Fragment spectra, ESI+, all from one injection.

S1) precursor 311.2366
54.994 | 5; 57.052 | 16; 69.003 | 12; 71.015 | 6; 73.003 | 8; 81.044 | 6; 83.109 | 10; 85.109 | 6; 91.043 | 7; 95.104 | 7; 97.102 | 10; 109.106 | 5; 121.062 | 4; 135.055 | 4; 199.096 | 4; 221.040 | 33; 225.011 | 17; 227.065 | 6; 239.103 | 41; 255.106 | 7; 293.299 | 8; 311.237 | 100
Unassigned. Retention 18.7 min.

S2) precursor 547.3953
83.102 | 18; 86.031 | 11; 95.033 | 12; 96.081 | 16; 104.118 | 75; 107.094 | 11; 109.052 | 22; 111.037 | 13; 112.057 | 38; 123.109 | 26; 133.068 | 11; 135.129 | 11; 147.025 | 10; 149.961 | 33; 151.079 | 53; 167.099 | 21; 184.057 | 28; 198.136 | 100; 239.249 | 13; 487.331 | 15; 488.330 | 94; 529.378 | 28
No annotation. Retention 18.8 min.

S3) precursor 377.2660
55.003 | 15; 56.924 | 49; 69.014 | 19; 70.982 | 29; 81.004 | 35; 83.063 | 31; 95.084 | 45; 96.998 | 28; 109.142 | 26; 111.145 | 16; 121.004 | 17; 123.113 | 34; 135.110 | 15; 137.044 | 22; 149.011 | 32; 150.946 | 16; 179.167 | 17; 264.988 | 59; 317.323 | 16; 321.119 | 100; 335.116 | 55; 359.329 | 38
Composition C21H38NaO4+; not identified further. Another ion of the same compound would help confirm this. Retention 18.8 min.

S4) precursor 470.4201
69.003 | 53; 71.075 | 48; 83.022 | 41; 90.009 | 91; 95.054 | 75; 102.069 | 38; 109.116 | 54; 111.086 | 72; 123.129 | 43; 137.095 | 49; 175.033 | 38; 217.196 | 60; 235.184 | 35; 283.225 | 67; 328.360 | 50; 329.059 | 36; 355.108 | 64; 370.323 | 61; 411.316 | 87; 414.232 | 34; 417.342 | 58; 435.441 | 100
Tentative composition C28H56NO4+. Retention 18.8 min.

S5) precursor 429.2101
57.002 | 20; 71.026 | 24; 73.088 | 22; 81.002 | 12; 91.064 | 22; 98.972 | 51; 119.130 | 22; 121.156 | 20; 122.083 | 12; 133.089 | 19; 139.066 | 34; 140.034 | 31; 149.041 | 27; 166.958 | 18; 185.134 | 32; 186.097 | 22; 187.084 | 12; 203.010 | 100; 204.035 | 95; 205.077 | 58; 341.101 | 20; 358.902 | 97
Tentative composition C20H38NaO4S2+. Another ion of the same compound would help confirm this. Much of the strong signal is not assigned to this ion. Retention 18.8 min.

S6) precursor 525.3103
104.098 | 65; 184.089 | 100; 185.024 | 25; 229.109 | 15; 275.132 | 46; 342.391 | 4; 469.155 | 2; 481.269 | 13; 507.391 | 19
Composition C30H47NaO4P+; not identified further. Another ion of the same compound would help confirm this. Retention 18.7 min.

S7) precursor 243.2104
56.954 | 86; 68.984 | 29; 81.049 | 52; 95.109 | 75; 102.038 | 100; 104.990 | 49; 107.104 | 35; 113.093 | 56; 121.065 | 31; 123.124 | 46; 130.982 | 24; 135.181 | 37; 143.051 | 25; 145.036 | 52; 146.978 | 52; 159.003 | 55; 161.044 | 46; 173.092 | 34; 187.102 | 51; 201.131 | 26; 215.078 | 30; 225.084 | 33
Unknown. Retention 18.7 min.

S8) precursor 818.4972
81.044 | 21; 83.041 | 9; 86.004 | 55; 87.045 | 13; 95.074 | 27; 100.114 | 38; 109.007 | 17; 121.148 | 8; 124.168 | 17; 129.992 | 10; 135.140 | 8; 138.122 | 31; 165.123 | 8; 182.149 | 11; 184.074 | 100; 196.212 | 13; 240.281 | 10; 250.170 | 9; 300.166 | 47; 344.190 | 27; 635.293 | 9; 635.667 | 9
No annotation. Retention 18.8 min.

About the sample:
Species: Homo sapiens
Mass spectrometer: Orbitrap Eclipse
Material: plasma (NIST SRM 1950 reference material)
Method: MS/MS in quadrupole linear ion trap
Dataset: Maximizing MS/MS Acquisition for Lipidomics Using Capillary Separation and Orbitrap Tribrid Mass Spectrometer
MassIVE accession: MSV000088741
